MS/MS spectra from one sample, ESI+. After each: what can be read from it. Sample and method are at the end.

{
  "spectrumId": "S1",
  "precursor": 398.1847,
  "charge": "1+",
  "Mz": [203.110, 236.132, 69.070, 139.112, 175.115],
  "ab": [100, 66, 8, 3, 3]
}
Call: Likely formula C16H31NO8S ([M+H]+, ion C16H32NO8S+). Estimated probability 0.83. RT 5.9 min. Collision energy 30.
Peak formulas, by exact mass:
236.132 = C10H22NO3S+
203.110 = C10H19O2S+
69.070 = C5H9+

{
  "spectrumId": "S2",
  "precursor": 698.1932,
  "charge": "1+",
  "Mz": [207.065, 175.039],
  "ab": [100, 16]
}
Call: Likely formula C30H32O18 ([M+NH4]+, ion C30H36NO18+). Estimated probability 0.87. RT 5.9 min. Collision energy 30.
Peak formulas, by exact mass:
207.065 = C11H11O4+
175.039 = C10H7O3+

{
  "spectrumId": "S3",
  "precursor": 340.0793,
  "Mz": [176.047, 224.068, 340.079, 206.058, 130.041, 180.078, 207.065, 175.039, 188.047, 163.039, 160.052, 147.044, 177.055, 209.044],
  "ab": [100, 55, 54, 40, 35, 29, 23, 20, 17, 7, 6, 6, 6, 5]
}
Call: Ion formula probably C13H19KNO7+. This ion alone may not settle the call. Estimated probability 0.65. RT 6.0 min. Collision energy 30.
Peak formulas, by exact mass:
340.079 = precursor
224.068 = C9H15KNO3+
207.065 = C11H11O4+
206.058 = C9H13KNO2+
188.047 = C9H11KNO+
180.078 = C8H15KNO+
177.055 = C10H9O3+
176.047 = C8H11KNO+
175.039 = C10H7O3+
163.039 = C9H7O3+
160.052 = C8H11KN+
147.044 = C9H7O2+
130.041 = C9H6O+•

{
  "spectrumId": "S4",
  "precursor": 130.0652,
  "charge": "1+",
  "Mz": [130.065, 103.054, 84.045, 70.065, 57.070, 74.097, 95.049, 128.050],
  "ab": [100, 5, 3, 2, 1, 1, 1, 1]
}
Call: Composition C9H8N+; not identified further. RT 6.0 min. Collision energy 30.

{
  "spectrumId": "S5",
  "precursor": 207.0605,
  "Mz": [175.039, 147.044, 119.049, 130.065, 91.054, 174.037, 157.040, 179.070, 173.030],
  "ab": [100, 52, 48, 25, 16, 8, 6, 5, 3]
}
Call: By mass alone: 130.065 C9H8N+, 91.054 C7H7+. No confident formula. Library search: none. The spectrum may be mixed. RT 6.0 min. Collision energy 30.

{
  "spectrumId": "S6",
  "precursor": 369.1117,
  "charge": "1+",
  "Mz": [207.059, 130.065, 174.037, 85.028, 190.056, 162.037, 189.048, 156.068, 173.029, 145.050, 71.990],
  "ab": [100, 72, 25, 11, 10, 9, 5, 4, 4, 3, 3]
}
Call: Likely 3-Indolylmethyldesulfoglucosinolate, OCC1OC(SC(Cc2c[nH]c3ccccc23)=NO)C(O)C(O)C1O (C16H20N2O6S, [M+H]+). Estimated probability 0.78. RT 6.0 min. Collision energy 30.
Possible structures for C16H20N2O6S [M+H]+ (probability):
0.78 3-Indolylmethyldesulfoglucosinolate, OCC1OC(SC(Cc2c[nH]c3ccccc23)=NO)C(O)C(O)C1O
0.22 not listed
Peak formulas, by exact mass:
207.059 = C10H11N2OS+ (piece *SC(Cc1c[nH]c2ccccc12)=NO)
189.048 = C10H9N2S+
174.037 = C10H8NS+
162.037 = C9H8NS+
130.065 = C9H8N+ indolylmethyl (quinolinium)
85.028 = C4H5O2+

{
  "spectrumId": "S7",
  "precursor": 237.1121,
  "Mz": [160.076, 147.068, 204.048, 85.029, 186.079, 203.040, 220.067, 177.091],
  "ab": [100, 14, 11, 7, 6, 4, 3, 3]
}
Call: Composition C13H17O4+; not identified further. A better scan would help confirm this. Much of the strong signal is not assigned to this ion. The spectrum may be mixed. RT 6.0 min. Collision energy 30.

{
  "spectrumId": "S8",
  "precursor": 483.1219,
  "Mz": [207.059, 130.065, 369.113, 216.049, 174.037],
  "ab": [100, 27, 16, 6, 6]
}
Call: Ion formula probably C16H27N4O9S2+. Estimated probability 0.54. RT 6.0 min. Collision energy 30.
Peak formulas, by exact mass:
207.059 = C10H11N2OS+
174.037 = C10H8NS+
130.065 = C9H8N+

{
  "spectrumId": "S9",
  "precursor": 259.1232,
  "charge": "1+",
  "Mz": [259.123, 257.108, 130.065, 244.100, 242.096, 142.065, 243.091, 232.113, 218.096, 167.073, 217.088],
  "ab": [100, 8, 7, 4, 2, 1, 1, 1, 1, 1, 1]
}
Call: Composition C18H15N2+; not identified further. Estimated probability 1.00. RT 6.0 min. Collision energy 30.
Peak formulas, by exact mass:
259.123 = precursor
244.100 = C17H12N2+•
242.096 = C18H12N+ loss of NH3
232.113 = C17H14N+ loss of HCN
218.096 = C16H12N+ loss of C2H3N
142.065 = C10H8N+
130.065 = C9H8N+

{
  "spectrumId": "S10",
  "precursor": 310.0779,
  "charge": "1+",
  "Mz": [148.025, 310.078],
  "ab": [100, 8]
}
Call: Ion formula probably C11H20NO5S2+. Estimated probability 0.51. RT 6.0 min. Collision energy 30.
Possible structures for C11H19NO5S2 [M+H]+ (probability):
0.12 CSC=CCC(=N)SC1OC(CO)C(O)C(O)C1O (in silico)
0.88 not listed
Peak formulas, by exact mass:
310.078 = precursor
148.025 = C5H10NS2+

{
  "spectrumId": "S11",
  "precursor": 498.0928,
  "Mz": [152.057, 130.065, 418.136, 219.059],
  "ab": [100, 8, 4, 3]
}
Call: Likely formula C18H19N5O10S ([M+H]+, ion C18H20N5O10S+). Class: Purine nucleosides. Estimated probability 0.75. RT 6.0 min. Collision energy 30.
Peak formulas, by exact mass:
418.136 = C18H20N5O7+ loss of SO3
152.057 = C5H6N5O+
130.065 = C9H8N+

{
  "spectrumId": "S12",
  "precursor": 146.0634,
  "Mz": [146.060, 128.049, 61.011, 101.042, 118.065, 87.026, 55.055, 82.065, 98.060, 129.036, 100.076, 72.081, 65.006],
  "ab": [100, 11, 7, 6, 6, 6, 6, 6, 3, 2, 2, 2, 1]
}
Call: Neutral losses: NH3 to 129.036, CH3NO to 101.042, CH4S to 98.060. By mass alone: 100.076 C5H10NO+, 98.060 C5H8NO+, 82.065 C5H8N+, 72.081 C4H10N+, 55.055 C4H7+. No confident formula. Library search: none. RT 6.0 min. Collision energy 30.

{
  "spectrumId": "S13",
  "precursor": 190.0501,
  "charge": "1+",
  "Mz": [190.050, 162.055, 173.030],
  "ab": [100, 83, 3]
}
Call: [M+H]+ of C10H7NO3; best candidate, uncertain: Kynurenic acid, O=C(O)c1cc(=O)c2ccccc2[nH]1. Estimated probability 0.52. RT 6.1 min. Collision energy 30.
Possible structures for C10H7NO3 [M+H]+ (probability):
0.52 Kynurenic acid, O=C(O)c1cc(=O)c2ccccc2[nH]1
0.10 8-hydroxy-2-quinolinecarboxylic acid, O=C(O)c1ccc2cccc(O)c2n1
0.38 not listed
Peak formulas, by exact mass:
190.050 = precursor
162.055 = C9H8NO2+ loss of CO

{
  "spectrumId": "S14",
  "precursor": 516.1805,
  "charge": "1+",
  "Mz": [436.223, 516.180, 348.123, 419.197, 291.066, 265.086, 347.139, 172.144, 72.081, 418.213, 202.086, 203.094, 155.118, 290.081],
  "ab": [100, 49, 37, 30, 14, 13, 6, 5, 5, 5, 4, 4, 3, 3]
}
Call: Tentatively cadabicine sulfate, O=C1C=Cc2ccc(OS(=O)(=O)O)c(c2)Oc2ccc(cc2)C=CC(=O)NCCCNCCCCN1 or a related isomer (C25H29N3O7S, [M+H]+). Class: Macrolactams. Estimated probability 0.52. RT 6.1 min. Collision energy 30.
Possible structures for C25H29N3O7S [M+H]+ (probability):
0.33 cadabicine sulfate, O=C1C=Cc2ccc(OS(=O)(=O)O)c(c2)Oc2ccc(cc2)C=CC(=O)NCCCNCCCCN1
0.05 O=C1C=Cc2ccc(cc2)Oc2cc(ccc2OS(=O)(=O)O)C=CC(=O)NCCCNCCCCN1 (in silico)
0.62 not listed
Peak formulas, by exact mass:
516.180 = precursor
436.223 = C25H30N3O4+ loss of SO3
419.197 = C25H27N2O4+ loss of H3NO3S
418.213 = C25H28N3O3+ loss of H2O4S
347.139 = C21H19N2O3+
202.086 = C12H12NO2+
172.144 = C8H18N3O+
72.081 = C4H10N+

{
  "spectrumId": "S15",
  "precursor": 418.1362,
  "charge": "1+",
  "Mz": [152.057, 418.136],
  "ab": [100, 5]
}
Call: Likely formula C18H19N5O7 ([M+H]+, ion C18H20N5O7+). Class: Purine nucleosides. Estimated probability 0.78. RT 6.1 min. Collision energy 30.
Peak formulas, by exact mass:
418.136 = precursor
152.057 = C5H6N5O+

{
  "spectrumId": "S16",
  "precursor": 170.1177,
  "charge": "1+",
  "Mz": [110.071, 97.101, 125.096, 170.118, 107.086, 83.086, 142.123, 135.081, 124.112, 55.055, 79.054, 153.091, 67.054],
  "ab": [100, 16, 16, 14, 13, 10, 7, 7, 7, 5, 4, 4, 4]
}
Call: Composition C9H16NO2+; not identified further. RT 6.1 min. Collision energy 30.

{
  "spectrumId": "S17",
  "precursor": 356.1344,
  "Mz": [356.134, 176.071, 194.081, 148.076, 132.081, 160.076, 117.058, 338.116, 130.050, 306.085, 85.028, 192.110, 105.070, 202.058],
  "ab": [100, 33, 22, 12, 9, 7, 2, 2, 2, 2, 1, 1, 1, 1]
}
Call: Ion formula probably C16H22NO8+. Estimated probability 0.77. RT 6.1 min. Collision energy 30.
Peak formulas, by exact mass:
356.134 = precursor
194.081 = C10H12NO3+
176.071 = C10H10NO2+
160.076 = C10H10NO+
148.076 = C9H10NO+
132.081 = C9H10N+
130.050 = C5H8NO3+
85.028 = C4H5O2+

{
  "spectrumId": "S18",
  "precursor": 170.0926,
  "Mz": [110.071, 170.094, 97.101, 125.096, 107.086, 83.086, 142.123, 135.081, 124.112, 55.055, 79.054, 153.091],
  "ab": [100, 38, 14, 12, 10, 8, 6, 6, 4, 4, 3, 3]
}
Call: Likely Histidine methyl ester, COC(=O)C(N)Cc1c[nH]cn1 (C7H11N3O2, [M+H]+). Class: Carboxylic acids and derivatives. Estimated probability 0.78. The spectrum may be mixed. RT 6.1 min. Collision energy 30.
Possible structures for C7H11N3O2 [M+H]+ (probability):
0.78 Histidine methyl ester, COC(=O)C(N)Cc1c[nH]cn1
0.22 not listed
Peak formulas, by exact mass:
170.094 = precursor
110.071 = C5H8N3+ histidine immonium
83.086 = C6H11+ loss of CHN3O2

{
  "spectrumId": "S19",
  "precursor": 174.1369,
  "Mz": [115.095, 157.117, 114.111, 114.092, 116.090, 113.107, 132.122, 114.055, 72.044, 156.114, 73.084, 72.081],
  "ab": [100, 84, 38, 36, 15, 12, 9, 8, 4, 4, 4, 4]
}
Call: By mass alone: 114.092 C6H12NO+, 113.107 C6H13N2+. No confident formula. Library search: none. The spectrum may be mixed. RT 6.1 min. Collision energy 30.

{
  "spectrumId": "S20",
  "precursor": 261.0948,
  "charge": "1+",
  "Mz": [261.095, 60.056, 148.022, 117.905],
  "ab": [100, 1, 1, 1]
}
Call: Composition C9H18NaO7+; not identified further. This ion alone may not settle the call. RT 6.2 min. Collision energy 30.

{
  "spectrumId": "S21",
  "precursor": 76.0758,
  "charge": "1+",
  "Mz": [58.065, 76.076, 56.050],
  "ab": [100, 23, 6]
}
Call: Likely N-Methylethanolamine, CNCCO (C3H9NO, [M+H]+). Class: Organonitrogen compounds. Estimated probability 0.74. RT 6.2 min. Collision energy 30.
Possible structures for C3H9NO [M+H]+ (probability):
0.74 N-Methylethanolamine, CNCCO
0.04 Trimethylamine N-oxide, C[N+](C)(C)[O-]
0.22 not listed
Peak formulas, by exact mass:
76.076 = precursor
58.065 = C3H8N+ loss of H2O

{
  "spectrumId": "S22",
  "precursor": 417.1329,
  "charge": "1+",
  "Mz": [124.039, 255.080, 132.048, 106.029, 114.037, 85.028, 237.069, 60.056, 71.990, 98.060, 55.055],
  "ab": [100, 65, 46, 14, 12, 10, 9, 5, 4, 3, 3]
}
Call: Ion formula probably C17H25N2O8S+. Estimated probability 0.61. RT 6.2 min. Collision energy 30.
Possible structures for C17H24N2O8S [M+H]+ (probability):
0.16 O=C(OCCCCC(=NO)SC1OC(CO)C(O)C(O)C1O)c1cccnc1 (in silico)
0.84 not listed
Peak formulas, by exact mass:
255.080 = C11H15N2O3S+
237.069 = C11H13N2O2S+
132.048 = C5H10NOS+
124.039 = C6H6NO2+
114.037 = C5H8NS+
106.029 = C6H4NO+
85.028 = C4H5O2+

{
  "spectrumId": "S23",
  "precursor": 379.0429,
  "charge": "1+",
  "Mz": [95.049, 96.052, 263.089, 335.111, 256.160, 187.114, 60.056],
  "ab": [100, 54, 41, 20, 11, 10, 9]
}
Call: Composition C15H16KO9+; not identified further. This ion alone may not settle the call. RT 6.2 min. Collision energy 30.

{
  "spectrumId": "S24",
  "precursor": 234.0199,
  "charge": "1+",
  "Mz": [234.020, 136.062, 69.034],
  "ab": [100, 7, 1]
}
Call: Composition C6H13KNO4S+; not identified further. This ion alone may not settle the call. RT 6.2 min. Collision energy 30.

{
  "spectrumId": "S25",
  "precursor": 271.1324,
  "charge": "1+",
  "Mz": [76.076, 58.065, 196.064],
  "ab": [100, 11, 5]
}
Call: Ion formula probably C9H23N2O5S+. Estimated probability 0.56. RT 6.2 min. Collision energy 30.
Peak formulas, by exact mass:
196.064 = C6H14NO4S+ loss of C3H9NO
76.076 = C3H10NO+
58.065 = C3H8N+

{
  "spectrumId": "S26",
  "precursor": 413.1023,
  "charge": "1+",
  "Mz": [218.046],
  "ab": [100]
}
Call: Tentatively MES, O=S(=O)(O)CCN1CCOCC1 or a related isomer (C6H13NO4S, [2M+Na]+). This ion alone may not settle the call. Estimated probability 0.57. RT 6.2 min. Collision energy 30.

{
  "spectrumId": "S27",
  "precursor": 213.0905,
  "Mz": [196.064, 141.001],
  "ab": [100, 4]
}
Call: Ion formula probably C6H17N2O4S+. Estimated probability 0.54. RT 6.2 min. Collision energy 30.
Possible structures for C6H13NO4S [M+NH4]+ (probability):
0.30 MES, O=S(=O)(O)CCN1CCOCC1
0.70 not listed
Peak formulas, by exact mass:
196.064 = C6H14NO4S+ loss of NH3

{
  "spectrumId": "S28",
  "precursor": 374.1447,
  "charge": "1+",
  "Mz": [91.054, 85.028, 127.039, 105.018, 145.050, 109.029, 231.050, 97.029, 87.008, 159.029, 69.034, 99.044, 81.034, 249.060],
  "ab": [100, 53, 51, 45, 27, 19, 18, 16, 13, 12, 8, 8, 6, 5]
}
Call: Tentatively O=C(O)CC(=O)OCC1OC(OCc2ccccc2)C(O)C(O)C1O or a related isomer (C16H20O9, [M+NH4]+). Class: Organooxygen compounds. Estimated probability 0.56. RT 6.2 min. Collision energy 30.
Possible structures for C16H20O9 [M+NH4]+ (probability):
0.56 O=C(O)CC(=O)OCC1OC(OCc2ccccc2)C(O)C(O)C1O
0.44 not listed
Peak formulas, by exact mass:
249.060 = C9H13O8+
231.050 = C9H11O7+
159.029 = C6H7O5+
145.050 = C6H9O4+
127.039 = C6H7O3+
109.029 = C6H5O2+
105.018 = C3H5O4+
99.044 = C5H7O2+
97.029 = C5H5O2+
91.054 = C7H7+
87.008 = C3H3O3+
85.028 = C4H5O2+
81.034 = C5H5O+
69.034 = C4H5O+

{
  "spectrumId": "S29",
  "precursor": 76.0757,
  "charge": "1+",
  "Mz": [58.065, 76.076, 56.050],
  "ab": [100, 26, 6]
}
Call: Likely N-Methylethanolamine, CNCCO (C3H9NO, [M+H]+). Class: Organonitrogen compounds. Estimated probability 0.74. RT 6.2 min. Collision energy 30.
Possible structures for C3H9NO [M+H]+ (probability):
0.74 N-Methylethanolamine, CNCCO
0.04 Trimethylamine N-oxide, C[N+](C)(C)[O-]
0.22 not listed
Peak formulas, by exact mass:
76.076 = precursor
58.065 = C3H8N+ loss of H2O

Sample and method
Source: Arabidopsis thaliana
Mass spectrometer: Thermo Q Exactive HF hybrid Orbitrap
This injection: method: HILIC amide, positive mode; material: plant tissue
Data set: Arabidopsis Nit1 knockout metabolomics
